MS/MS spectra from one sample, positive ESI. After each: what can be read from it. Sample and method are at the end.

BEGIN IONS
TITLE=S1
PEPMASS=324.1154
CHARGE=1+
109.0451 48 C7H6F+ fluorobenzyl
164.0831 18 C7H15ClNO+
169.0074 4 C8H6ClO2+
184.0285 79
185.0336 5
186.0254 21
199.0520 100 C10H12ClO2+ (piece *CCc1cc(OC)c(Cl)cc1OC)
200.0583 11
201.0520 27
324.1154 46 C17H20ClFNO2+ (precursor)
END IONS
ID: [M+H]+ of C17H19ClFNO2, probably 25C-NBF, COc1cc(CCNCc2ccccc2F)c(OC)cc1Cl. Class: Benzene and substituted derivatives. It comes off at 9.8 min.
Possible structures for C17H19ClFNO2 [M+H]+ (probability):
- 25C-NBF, COc1cc(CCNCc2ccccc2F)c(OC)cc1Cl: 0.74
- other: 0.26

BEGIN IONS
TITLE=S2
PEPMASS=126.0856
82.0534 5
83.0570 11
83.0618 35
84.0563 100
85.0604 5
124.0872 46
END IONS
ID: Tentative composition C5H9N4+. What was isolated is the M+1 isotope of that ion. It comes off at 12.3 min.

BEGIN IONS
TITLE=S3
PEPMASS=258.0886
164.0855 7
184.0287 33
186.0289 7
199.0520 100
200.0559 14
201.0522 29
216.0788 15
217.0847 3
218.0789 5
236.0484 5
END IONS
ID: Likely metal adduct ion. It comes off at 7.7 min.

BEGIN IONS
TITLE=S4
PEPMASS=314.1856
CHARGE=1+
145.0397 15 C8H5N2O+
163.0525 5
215.1180 100 C13H15N2O+
216.1214 13
233.1284 33 C13H17N2O2+
234.1359 5
286.1913 27 C17H24N3O+
287.1995 7
END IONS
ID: Tentative composition C18H24N3O2+. This ion alone may not settle the call. It comes off at 11.4 min.

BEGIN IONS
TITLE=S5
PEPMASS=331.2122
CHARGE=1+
145.0395 9 C8H5N2O+
163.0501 4 C8H7N2O2+
215.1178 100 C13H15N2O+
216.1212 17
233.1284 29 C13H17N2O2+
234.1319 4
286.1912 44 C17H24N3O+
287.1942 9
314.1861 7 C18H24N3O2+
END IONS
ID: Tentatively Ab-pinaca, CCCCCn1nc(C(=O)NC(C(N)=O)C(C)C)c2ccccc21 (C18H26N4O2, [M+H]+). Class: Carboxylic acids and derivatives. It comes off at 11.4 min.
Possible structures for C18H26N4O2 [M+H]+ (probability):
- Ab-pinaca, CCCCCn1nc(C(=O)NC(C(N)=O)C(C)C)c2ccccc21: 0.52
- other: 0.48

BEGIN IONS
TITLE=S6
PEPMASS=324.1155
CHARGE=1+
109.0452 47 C7H6F+ fluorobenzyl
164.0834 17 C7H15ClNO+
169.0070 6 C8H6ClO2+
184.0287 67
185.0344 7
186.0259 11
199.0521 100 C10H12ClO2+ (piece *CCc1cc(OC)c(Cl)cc1OC)
200.0583 10
201.0493 23 C10H11ClFO+
324.1158 43 C17H20ClFNO2+ (precursor)
END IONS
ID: [M+H]+ of C17H19ClFNO2, probably 25C-NBF, COc1cc(CCNCc2ccccc2F)c(OC)cc1Cl. Class: Benzene and substituted derivatives. It comes off at 8.7 min.
Possible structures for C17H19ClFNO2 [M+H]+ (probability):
- 25C-NBF, COc1cc(CCNCc2ccccc2F)c(OC)cc1Cl: 0.74
- other: 0.26

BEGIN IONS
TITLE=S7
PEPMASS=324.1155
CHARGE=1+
109.0452 50 C7H6F+ fluorobenzyl
164.0836 18 C7H15ClNO+
169.0063 4 C8H6ClO2+
184.0287 76
185.0337 7
186.0255 16
199.0521 100 C10H12ClO2+ (piece *CCc1cc(OC)c(Cl)cc1OC)
200.0582 10
201.0522 18
324.1165 47 C17H20ClFNO2+ (precursor)
END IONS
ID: [M+H]+ of C17H19ClFNO2, probably 25C-NBF, COc1cc(CCNCc2ccccc2F)c(OC)cc1Cl. Class: Benzene and substituted derivatives. It comes off at 9.1 min.
Possible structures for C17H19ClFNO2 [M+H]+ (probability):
- 25C-NBF, COc1cc(CCNCc2ccccc2F)c(OC)cc1Cl: 0.74
- other: 0.26

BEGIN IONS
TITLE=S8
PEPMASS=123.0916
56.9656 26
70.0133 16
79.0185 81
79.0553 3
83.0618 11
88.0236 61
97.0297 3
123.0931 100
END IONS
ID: Tentative composition C7H11N2+. This spectrum alone may not be enough to confirm it. It comes off at 10.8 min.

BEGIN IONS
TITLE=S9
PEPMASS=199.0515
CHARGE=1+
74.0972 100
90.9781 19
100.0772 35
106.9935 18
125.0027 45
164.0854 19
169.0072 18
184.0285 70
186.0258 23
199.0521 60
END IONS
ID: No confident formula. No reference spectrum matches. It comes off at 7.7 min.

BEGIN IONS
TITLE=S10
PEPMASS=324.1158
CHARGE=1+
109.0451 47 C7H6F+ fluorobenzyl
164.0832 21 C7H15ClNO+
169.0077 7
184.0286 73
185.0345 9
186.0255 15
199.0521 100 C10H12ClO2+ (piece *CCc1cc(OC)c(Cl)cc1OC)
200.0552 14
201.0490 26
324.1158 47 C17H20ClFNO2+ (precursor)
END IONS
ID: [M+H]+ of C17H19ClFNO2, probably 25C-NBF, COc1cc(CCNCc2ccccc2F)c(OC)cc1Cl. Class: Benzene and substituted derivatives. It comes off at 11.5 min.
Possible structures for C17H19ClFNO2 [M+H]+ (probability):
- 25C-NBF, COc1cc(CCNCc2ccccc2F)c(OC)cc1Cl: 0.74
- other: 0.26

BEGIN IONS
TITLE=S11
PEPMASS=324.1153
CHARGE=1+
109.0452 47 C7H6F+ fluorobenzyl
164.0831 16 C7H15ClNO+
169.0075 4
184.0285 67
185.0322 7
186.0281 16
199.0519 100 C10H12ClO2+ (piece *CCc1cc(OC)c(Cl)cc1OC)
200.0555 13
201.0487 25
324.1158 44 C17H20ClFNO2+ (precursor)
END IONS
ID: [M+H]+ of C17H19ClFNO2, probably 25C-NBF, COc1cc(CCNCc2ccccc2F)c(OC)cc1Cl. Class: Benzene and substituted derivatives. It comes off at 7.9 min.
Possible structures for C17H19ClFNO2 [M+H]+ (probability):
- 25C-NBF, COc1cc(CCNCc2ccccc2F)c(OC)cc1Cl: 0.74
- other: 0.26

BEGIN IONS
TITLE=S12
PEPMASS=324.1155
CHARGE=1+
109.0465 43 C7H6F+ fluorobenzyl
164.0853 11 C7H15ClNO+
184.0285 61
185.0339 5
186.0289 12
199.0520 100 C10H12ClO2+ (piece *CCc1cc(OC)c(Cl)cc1OC)
200.0577 6
201.0522 22
319.1621 3
324.1153 39 C17H20ClFNO2+ (precursor)
END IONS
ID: [M+H]+ of C17H19ClFNO2, probably 25C-NBF, COc1cc(CCNCc2ccccc2F)c(OC)cc1Cl. Class: Benzene and substituted derivatives. It comes off at 11.0 min.
Possible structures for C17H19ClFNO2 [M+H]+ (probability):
- 25C-NBF, COc1cc(CCNCc2ccccc2F)c(OC)cc1Cl: 0.74
- other: 0.26

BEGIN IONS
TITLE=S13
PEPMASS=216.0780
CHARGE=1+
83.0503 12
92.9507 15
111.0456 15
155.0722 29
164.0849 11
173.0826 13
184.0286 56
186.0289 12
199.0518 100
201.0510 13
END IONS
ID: Neutral losses: NH3 to 199.0518. Tentative formulas, best first: C11H10N3O2+ (score 0.82, explains 55%); C10H15ClNO2+ (score 0.11, explains 46%). The first would be C11H9N3O2 as [M+H]+. Assuming C11H10N3O2+: fragment formulas: 199.0518 C11H7N2O2+, 111.0456 C6H7O2+, 83.0503 C5H7O+. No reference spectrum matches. It comes off at 7.7 min.

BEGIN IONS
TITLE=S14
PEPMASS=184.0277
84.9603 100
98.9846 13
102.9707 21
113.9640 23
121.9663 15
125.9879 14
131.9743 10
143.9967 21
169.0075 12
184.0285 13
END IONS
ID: Likely inorganic or metal-containing ion. It comes off at 7.7 min.

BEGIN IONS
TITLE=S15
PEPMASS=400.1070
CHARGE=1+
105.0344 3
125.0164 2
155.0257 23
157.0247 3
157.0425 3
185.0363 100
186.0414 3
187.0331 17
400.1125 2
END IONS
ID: No confident formula. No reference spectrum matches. It comes off at 9.2 min.

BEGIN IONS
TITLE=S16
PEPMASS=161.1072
60.0446 2
62.9611 2
72.0821 13 C4H10N+
90.9777 5
92.1159 3
105.0716 3 C8H9+
122.0979 3 C8H12N+
146.0853 3
161.1074 100 C10H13N2+ (precursor)
END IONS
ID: Tentative composition C10H13N2+. It comes off at 11.5 min.

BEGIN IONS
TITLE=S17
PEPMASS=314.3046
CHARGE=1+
57.0712 6 C4H9+
86.0605 17 C4H8NO+
92.1156 11
95.0503 5 C6H7O+
100.0762 29 C5H10NO+
279.2362 11
280.2394 5
296.2644 6
296.2947 100 C19H38NO+
297.2983 20
END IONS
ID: Likely formula C19H39NO2 ([M+H]+, ion C19H40NO2+). It comes off at 11.7 min.

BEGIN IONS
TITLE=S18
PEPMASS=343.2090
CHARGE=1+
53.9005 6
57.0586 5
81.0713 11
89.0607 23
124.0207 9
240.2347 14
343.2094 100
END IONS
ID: Low-mass fragments fit 89.0607 C4H9O2+, 81.0713 C6H9+. No confident formula. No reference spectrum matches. It comes off at 11.3 min.

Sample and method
Species named by the depositors: Law enforcement seizures, Powder
Preparation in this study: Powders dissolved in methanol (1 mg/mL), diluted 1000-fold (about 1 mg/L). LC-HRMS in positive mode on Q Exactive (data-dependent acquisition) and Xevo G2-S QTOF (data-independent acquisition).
Extract: methanol
Material: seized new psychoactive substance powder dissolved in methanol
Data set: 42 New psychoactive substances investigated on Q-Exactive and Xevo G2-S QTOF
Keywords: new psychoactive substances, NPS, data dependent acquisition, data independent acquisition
